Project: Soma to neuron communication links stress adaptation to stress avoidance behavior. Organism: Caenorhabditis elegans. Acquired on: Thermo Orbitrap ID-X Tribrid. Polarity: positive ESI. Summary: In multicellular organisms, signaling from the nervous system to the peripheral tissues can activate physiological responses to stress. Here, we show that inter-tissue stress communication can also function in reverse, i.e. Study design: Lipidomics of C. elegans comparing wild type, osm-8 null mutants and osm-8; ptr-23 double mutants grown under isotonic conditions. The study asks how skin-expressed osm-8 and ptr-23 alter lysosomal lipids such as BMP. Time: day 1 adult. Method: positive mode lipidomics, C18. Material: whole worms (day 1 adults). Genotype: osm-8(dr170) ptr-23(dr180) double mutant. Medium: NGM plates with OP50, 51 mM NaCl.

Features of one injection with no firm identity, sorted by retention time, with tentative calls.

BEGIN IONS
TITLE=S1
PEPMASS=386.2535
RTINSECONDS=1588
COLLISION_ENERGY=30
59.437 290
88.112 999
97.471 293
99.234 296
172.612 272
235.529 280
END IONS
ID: Tentative composition C20H36NO6+. This scan alone may not settle the call. Some main peaks are unassigned, so the spectrum may be mixed. The spectrum may be mixed.

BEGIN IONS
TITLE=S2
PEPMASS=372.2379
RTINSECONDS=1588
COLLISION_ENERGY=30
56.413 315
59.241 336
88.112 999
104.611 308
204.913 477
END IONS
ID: Tentative composition C19H34NO6+. Another ion of the same compound would help confirm this. Some main peaks are unassigned, so the spectrum may be mixed. The spectrum may be mixed.

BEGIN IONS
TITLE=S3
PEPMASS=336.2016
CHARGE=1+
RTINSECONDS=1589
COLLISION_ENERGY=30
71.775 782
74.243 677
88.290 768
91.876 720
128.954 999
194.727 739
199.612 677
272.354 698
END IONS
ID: Composition C15H30NO7+; not identified further. Another ion of the same compound would help confirm this. Some main peaks are unassigned, so the spectrum may be mixed.

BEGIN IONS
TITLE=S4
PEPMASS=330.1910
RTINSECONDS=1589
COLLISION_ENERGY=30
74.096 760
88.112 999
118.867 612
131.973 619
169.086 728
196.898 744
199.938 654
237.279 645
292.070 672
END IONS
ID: Tentative composition C16H28NO6+. Some main peaks are unassigned, so the spectrum may be mixed. The spectrum may be mixed.

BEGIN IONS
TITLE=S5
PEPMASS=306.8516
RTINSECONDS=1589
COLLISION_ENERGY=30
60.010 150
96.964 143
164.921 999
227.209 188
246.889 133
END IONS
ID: Reads as inorganic or metal-containing ion. (p = 0.65) The spectrum may be mixed.

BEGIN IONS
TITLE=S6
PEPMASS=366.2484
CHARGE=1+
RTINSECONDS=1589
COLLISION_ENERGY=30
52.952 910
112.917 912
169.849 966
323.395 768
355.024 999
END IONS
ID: Tentative composition C17H36NO7+. Another ion of the same compound would help confirm this. Some main peaks are unassigned, so the spectrum may be mixed.

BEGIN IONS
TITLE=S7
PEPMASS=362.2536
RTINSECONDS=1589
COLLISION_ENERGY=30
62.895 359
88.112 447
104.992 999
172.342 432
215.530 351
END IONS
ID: Tentative composition C18H36NO6+. Another ion of the same compound would help confirm this. Some main peaks are unassigned, so the spectrum may be mixed. The spectrum may be mixed.

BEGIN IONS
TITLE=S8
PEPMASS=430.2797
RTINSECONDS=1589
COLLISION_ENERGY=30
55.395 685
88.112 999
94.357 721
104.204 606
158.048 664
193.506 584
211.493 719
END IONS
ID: Tentative composition C22H40NO7+. Another ion of the same compound would help confirm this. Some main peaks are unassigned, so the spectrum may be mixed. The spectrum may be mixed.

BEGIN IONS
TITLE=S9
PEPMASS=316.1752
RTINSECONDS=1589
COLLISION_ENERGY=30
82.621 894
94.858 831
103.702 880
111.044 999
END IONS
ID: Tentative composition C15H26NO6+. This scan alone may not settle the call. Some main peaks are unassigned, so the spectrum may be mixed. The spectrum may be mixed.

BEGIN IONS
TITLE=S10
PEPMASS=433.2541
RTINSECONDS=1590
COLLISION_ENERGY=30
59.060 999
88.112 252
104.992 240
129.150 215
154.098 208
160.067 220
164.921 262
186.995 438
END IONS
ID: By mass alone: 88.112 C5H14N+, 59.060 C2H7N2+. The spectrum may be mixed.

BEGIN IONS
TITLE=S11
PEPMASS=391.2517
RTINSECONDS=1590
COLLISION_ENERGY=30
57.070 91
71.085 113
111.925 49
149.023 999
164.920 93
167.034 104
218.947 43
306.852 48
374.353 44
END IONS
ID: Tentative composition C19H36NO7+. The selected precursor is its M+1 isotope peak. (p = 0.77) The spectrum may be mixed.

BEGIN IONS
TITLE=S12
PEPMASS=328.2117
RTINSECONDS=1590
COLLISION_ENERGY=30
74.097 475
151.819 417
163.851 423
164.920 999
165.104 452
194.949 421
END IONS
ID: Tentative composition C17H30NO5+. This scan alone may not settle the call. Some main peaks are unassigned, so the spectrum may be mixed. The spectrum may be mixed.

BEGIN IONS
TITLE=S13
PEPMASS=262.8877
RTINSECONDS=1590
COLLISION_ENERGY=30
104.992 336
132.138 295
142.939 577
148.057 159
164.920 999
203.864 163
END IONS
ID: Reads as inorganic or metal-containing ion. (p = 0.80) The spectrum may be mixed.

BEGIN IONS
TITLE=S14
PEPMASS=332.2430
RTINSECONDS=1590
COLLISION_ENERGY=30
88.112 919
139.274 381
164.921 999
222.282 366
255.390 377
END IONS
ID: Tentative composition C17H34NO5+. This scan alone may not settle the call. Some main peaks are unassigned, so the spectrum may be mixed. The spectrum may be mixed.

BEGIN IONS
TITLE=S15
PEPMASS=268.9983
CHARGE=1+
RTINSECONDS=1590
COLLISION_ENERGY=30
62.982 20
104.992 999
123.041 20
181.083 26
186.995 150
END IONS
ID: Probably not a sample metabolite as such: salt cluster ion, C6H9O6Na4+. This scan alone may not settle the call. (p = 0.95)

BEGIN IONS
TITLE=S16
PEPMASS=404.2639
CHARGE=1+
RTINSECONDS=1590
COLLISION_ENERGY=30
76.988 220
86.053 214
88.112 999 C5H14N+
204.010 229
END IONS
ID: Tentative composition C20H38NO7+. Another ion of the same compound would help confirm this. (p = 0.76)

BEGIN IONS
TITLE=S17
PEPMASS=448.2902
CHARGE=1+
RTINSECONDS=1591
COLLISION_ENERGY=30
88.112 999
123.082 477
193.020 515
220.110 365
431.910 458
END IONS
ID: Composition C22H42NO8+; not identified further. This scan alone may not settle the call.

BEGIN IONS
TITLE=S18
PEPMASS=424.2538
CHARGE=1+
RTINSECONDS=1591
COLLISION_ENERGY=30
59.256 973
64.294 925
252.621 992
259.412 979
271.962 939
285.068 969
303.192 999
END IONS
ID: Tentative composition C19H38NO9+. Another ion of the same compound would help confirm this. Some main peaks are unassigned, so the spectrum may be mixed.

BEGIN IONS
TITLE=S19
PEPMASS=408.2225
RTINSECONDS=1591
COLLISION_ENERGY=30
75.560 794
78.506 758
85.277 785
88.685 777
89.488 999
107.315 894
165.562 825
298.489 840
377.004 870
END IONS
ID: Tentative composition C18H34NO9+. Another ion of the same compound would help confirm this. Some main peaks are unassigned, so the spectrum may be mixed. The spectrum may be mixed.

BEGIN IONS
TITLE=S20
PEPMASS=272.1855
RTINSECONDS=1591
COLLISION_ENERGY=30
104.993 922
107.967 842
111.044 999 C6H7O2+ (loss of C8H19NO2)
167.107 842 C10H15O2+ (loss of C4H11NO2)
END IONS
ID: Tentative composition C14H26NO4+. This scan alone may not settle the call. (p = 0.90) The spectrum may be mixed.

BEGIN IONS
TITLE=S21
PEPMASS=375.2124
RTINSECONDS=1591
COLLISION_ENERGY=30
53.033 313
59.060 999 C2H7N2+
113.899 297
311.287 290
END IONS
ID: Tentative composition C17H31N2O7+. Another ion of the same compound would help confirm this. (p = 0.75) The spectrum may be mixed.

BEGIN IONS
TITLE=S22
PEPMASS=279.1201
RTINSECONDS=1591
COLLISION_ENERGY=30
93.939 208
114.928 261
149.023 999 C8H5O3+ (loss of C5H15NaO2)
156.127 196
279.121 652 C13H20NaO5+ (precursor)
END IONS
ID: C13H20NaO5+; most likely C13H20O5 as [M+Na]+. No structure assigned. Another ion of the same compound would help confirm this. (p = 0.89) The spectrum may be mixed.
